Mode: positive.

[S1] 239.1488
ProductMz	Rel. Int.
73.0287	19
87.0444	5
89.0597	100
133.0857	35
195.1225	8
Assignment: [M+H]+ of C10H22O6, probably pentaethylene glycol, OCCOCCOCCOCCOCCO. Likely class: Organooxygen compounds. Confidence 0.87. It comes off at 5.9 min.
Possible structures for C10H22O6 [M+H]+ (probability): pentaethylene glycol, OCCOCCOCCOCCOCCO: 87% | not listed: 13%
Peak assignments: 195.1225: C8H19O5+ | 133.0857: C6H13O3+ (*CCOCCOCCO) | 89.0597: C4H9O2+ (*CCOCCO) | 87.0444: C4H7O2+ | 73.0287: C3H5O2+

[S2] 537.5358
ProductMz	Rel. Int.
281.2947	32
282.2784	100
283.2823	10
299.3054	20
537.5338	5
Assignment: Tentatively N-[2-(hexadecanoylamino)ethyl]hexadecanamide, CCCCCCCCCCCCCCCC(=O)NCCNC(=O)CCCCCCCCCCCCCCC or a related isomer (C34H68N2O2, [M+H]+). Likely class: Fatty Acyls. Confidence 0.68. It comes off at 5.9 min.
Possible structures for C34H68N2O2 [M+H]+ (probability): N-[2-(hexadecanoylamino)ethyl]hexadecanamide, CCCCCCCCCCCCCCCC(=O)NCCNC(=O)CCCCCCCCCCCCCCC: 68% | not listed: 32%
Peak assignments: 537.5338: precursor | 299.3054: C18H39N2O+ | 282.2784: C18H36NO+ | 281.2947: C18H37N2+

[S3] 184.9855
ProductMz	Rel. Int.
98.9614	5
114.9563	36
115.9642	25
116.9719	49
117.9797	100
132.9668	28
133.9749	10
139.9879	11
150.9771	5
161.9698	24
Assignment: Likely inorganic or metal-containing ion. Confidence 0.80. It comes off at 5.9 min.

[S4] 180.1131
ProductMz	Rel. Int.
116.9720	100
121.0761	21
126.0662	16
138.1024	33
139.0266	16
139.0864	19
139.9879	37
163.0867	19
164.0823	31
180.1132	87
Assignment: Ion C9H14N3O+, likely [M+H]+ of C9H13N3O; structure open. It comes off at 5.9 min.

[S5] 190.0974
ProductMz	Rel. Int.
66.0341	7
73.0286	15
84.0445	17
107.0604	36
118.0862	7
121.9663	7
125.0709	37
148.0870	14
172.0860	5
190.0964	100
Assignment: Ion C10H12N3O+, likely [M+H]+ of C10H11N3O; structure open. Confidence 0.71. It comes off at 5.9 min.
Possible structures for C10H11N3O [M+H]+ (probability): Cc1cc(C)n2c(=O)cc(C)nc2n1 (in silico): 12% | not listed: 88%
Peak assignments: 190.0964: precursor | 172.0860: C10H10N3+ | 148.0870: C8H10N3+ | 125.0709: C6H9N2O+ | 107.0604: C6H7N2+ | 84.0445: C4H6NO+ | 66.0341: C4H4N+

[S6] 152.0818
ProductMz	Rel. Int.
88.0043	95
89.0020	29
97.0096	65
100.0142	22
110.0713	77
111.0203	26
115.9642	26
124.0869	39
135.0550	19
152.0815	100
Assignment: Ion formula probably C7H10N3O+. It comes off at 6.0 min.

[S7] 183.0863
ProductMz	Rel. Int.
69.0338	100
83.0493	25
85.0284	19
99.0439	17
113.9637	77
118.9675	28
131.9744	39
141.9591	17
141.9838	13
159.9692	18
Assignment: Ion C6H15O6+, likely [M+H]+ of C6H14O6; structure open. Some main peaks are unassigned, so the spectrum may be mixed. It comes off at 6.0 min.

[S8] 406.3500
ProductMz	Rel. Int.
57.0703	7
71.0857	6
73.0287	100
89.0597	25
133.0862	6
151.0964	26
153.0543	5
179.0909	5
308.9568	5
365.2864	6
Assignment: Low-mass fragments fit 133.0862 C6H13O3+, 89.0597 C4H9O2+, 73.0287 C3H5O2+, 71.0857 C5H11+, 57.0703 C4H9+. It comes off at 6.0 min.

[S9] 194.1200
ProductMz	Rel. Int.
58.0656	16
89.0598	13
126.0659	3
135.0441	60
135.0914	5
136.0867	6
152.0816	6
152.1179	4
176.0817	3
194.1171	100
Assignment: Ion C11H16NO2+, likely [M+H]+ of C11H15NO2; structure open. Confidence 0.89. It comes off at 6.0 min.
Peak assignments: 194.1171: precursor | 135.0441: C8H7O2+ | 58.0656: C3H8N+

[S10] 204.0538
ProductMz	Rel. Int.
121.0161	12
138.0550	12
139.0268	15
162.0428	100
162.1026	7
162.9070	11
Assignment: Neutral losses: C2H2O to 162.0428. Low-mass fragments fit 138.0550 C7H8NO2+. Candidate ion formulas, none certain: C8H11KN3O+ 0.27. It comes off at 6.0 min.

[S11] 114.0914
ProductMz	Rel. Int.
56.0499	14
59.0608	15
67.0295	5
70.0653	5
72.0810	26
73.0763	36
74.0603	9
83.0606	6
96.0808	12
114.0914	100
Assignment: Ion C6H12NO+, likely [M+H]+ of C6H11NO; structure open. Confidence 0.77. It comes off at 6.0 min.
Possible structures for C6H11NO [M+H]+ (probability): Caprolactam, OC1=NCCCCC1: 22% | 3-iminohexan-2-one, CCCC(=N)C(C)=O: 7% | 4-iminohexan-2-one, CCC(=N)CC(C)=O: 4% | not listed: 67%
Peak assignments: 114.0914: precursor | 96.0808: C6H10N+ | 74.0603: C3H8NO+ | 72.0810: C4H10N+ | 70.0653: C4H8N+ | 56.0499: C3H6N+

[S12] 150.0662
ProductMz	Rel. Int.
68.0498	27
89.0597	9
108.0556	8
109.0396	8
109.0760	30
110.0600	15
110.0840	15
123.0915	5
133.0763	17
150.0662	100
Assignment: Ion formula probably C7H8N3O+. It comes off at 6.0 min.

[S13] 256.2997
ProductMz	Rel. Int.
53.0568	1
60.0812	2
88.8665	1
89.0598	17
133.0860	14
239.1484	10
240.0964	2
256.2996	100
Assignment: Ion formula probably C17H38N+. This spectrum alone may not be enough to confirm it. It comes off at 6.1 min.

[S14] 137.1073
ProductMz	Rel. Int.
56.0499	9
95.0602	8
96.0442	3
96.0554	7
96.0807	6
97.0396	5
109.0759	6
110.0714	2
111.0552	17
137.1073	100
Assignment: Ion formula C8H13N2+; adduct and structure open. It comes off at 6.1 min.

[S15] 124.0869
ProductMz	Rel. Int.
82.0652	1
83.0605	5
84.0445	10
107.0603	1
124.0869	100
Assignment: Ion formula C6H10N3+; adduct and structure open. It comes off at 6.1 min.

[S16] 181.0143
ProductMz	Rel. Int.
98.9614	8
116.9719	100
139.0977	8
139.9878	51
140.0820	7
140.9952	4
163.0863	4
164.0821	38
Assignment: Likely inorganic or metal-containing ion. This scan alone may not settle the call. Confidence 0.78. It comes off at 6.1 min.

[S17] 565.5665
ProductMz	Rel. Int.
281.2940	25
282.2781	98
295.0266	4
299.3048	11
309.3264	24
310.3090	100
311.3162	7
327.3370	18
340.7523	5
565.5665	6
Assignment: Ion formula C36H73N2O2+; adduct and structure open. Likely class: Fatty Acyls. Confidence 1.00. It comes off at 6.2 min.
Peak assignments: 565.5665: precursor | 327.3370: C20H43N2O+ | 309.3264: C20H41N2+ | 299.3048: C18H39N2O+ | 282.2781: C18H36NO+ | 281.2940: C18H37N2+

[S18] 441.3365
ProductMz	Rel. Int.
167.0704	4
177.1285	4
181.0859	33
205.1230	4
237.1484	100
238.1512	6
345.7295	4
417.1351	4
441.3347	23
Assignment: Ion C29H45O3+, likely [M+H]+ of C29H44O3; structure open. Likely class: Prenol lipids. Confidence 0.79. It comes off at 6.2 min.
Possible structures for C29H44O3 [M+H]+ (probability): Vatiquinone, CC(C)=CCCC(C)=CCCC(C)=CCCC(C)(O)CCC1=C(C)C(=O)C(C)=C(C)C1=O: 49% | COC1=C(C)C(=O)C2=C(OC3(C=C4C(C(C)C)CCC(C)C4CC3)CC2C(C)C)C1(C)C: 11% | COC1=C(C)C(=O)C2=C(OC3(CCC45C(C)CCC(C(C)C)C4C35)CC2C(C)C)C1(C)C: 11% | not listed: 29%
Peak assignments: 441.3347: precursor | 237.1484: C14H21O3+ | 205.1230: C13H17O2+ | 181.0859: C10H13O3+ | 167.0704: C9H11O3+

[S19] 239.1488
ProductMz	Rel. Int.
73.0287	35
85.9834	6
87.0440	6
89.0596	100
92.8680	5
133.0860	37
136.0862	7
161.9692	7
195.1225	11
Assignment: [M+H]+ of C10H22O6, probably pentaethylene glycol, OCCOCCOCCOCCOCCO. Likely class: Organooxygen compounds. Confidence 0.87. It comes off at 6.3 min.
Possible structures for C10H22O6 [M+H]+ (probability): pentaethylene glycol, OCCOCCOCCOCCOCCO: 87% | not listed: 13%
Peak assignments: 195.1225: C8H19O5+ | 133.0860: C6H13O3+ (*CCOCCOCCO) | 89.0596: C4H9O2+ (*CCOCCO) | 87.0440: C4H7O2+ | 73.0287: C3H5O2+

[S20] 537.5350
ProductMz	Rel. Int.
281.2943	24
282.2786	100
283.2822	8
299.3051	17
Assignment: Tentatively N-[2-(hexadecanoylamino)ethyl]hexadecanamide, CCCCCCCCCCCCCCCC(=O)NCCNC(=O)CCCCCCCCCCCCCCC or a related isomer (C34H68N2O2, [M+H]+). Likely class: Fatty Acyls. Confidence 0.68. It comes off at 6.3 min.
Possible structures for C34H68N2O2 [M+H]+ (probability): N-[2-(hexadecanoylamino)ethyl]hexadecanamide, CCCCCCCCCCCCCCCC(=O)NCCNC(=O)CCCCCCCCCCCCCCC: 68% | not listed: 32%
Peak assignments: 299.3051: C18H39N2O+ | 282.2786: C18H36NO+ | 281.2943: C18H37N2+

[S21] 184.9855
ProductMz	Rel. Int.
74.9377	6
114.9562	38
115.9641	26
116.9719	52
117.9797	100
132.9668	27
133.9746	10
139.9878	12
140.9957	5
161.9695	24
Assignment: Likely inorganic or metal-containing ion. Confidence 0.80. It comes off at 6.3 min.

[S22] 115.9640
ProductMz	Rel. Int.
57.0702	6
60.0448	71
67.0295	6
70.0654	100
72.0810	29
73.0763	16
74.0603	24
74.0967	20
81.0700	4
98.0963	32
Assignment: No confident match or formula. It comes off at 6.3 min.

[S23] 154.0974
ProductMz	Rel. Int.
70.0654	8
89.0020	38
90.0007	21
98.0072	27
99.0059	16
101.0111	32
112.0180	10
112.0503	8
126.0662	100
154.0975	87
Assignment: Ion C7H12N3O+, likely [M+H]+ of C7H11N3O; structure open. It comes off at 6.3 min.

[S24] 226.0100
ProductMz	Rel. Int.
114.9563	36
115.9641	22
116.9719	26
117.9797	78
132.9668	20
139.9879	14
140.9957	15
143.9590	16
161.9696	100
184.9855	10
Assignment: Likely inorganic or metal-containing ion. Confidence 0.80. It comes off at 6.3 min.

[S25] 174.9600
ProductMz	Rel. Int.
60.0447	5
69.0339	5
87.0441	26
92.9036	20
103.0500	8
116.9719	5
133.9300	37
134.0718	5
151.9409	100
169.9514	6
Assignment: Likely inorganic or metal-containing ion. Confidence 0.80. It comes off at 6.3 min.

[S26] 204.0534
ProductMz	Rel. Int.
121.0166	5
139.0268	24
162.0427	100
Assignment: Ion C8H11KN3O+, likely [M+K]+ of C8H11N3O; structure open. Likely class: Organonitrogen compounds. Another ion of the same compound would help confirm this. Confidence 0.87. It comes off at 6.4 min.
Peak assignments: 162.0427: C6H9KN3+ | 139.0268: C4H8KN2O+ | 121.0166: C4H6KN2+

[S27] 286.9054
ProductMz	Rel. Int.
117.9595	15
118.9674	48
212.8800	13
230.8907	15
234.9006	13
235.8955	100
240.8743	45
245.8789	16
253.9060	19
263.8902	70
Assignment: Likely inorganic or metal-containing ion. Confidence 0.80. It comes off at 6.4 min.

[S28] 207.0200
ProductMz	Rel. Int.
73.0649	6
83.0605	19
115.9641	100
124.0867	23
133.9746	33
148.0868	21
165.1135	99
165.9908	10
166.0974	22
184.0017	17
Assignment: Not annotated. It comes off at 6.4 min.

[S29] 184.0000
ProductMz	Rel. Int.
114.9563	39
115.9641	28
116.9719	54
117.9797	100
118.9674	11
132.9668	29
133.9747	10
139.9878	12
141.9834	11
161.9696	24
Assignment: Likely inorganic or metal-containing ion. Confidence 0.80. It comes off at 6.4 min.

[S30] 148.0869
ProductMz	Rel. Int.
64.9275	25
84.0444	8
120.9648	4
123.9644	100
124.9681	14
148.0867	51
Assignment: Ion formula C8H10N3+; adduct and structure open. This scan alone may not settle the call. Some main peaks are unassigned, so the spectrum may be mixed. It comes off at 6.4 min.

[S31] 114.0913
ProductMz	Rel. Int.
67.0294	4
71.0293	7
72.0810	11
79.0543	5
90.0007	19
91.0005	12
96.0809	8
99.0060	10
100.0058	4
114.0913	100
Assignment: Ion C6H12NO+, likely [M+H]+ of C6H11NO; structure open. It comes off at 6.4 min.

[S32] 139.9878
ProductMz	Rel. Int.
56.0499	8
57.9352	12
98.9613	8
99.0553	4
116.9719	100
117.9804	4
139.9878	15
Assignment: Likely inorganic or metal-containing ion. This scan alone may not settle the call. Confidence 0.78. It comes off at 6.4 min.

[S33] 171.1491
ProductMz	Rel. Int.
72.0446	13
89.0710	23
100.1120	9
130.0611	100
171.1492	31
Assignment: Ion C9H19N2O+, likely [M+H]+ of C9H18N2O; structure open. Some main peaks are unassigned, so the spectrum may be mixed. It comes off at 6.6 min.

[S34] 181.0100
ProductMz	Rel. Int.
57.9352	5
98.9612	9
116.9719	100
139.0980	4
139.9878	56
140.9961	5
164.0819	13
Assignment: Likely inorganic or metal-containing ion. This scan alone may not settle the call. Confidence 0.78. It comes off at 6.6 min.

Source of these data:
Source given for the study: environmental samples
MS platform: Q Exactive
Preparation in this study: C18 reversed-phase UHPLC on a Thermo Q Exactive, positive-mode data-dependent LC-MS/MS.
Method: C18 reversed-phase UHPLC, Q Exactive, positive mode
Project: EMP 500 Metabolomics
Keywords: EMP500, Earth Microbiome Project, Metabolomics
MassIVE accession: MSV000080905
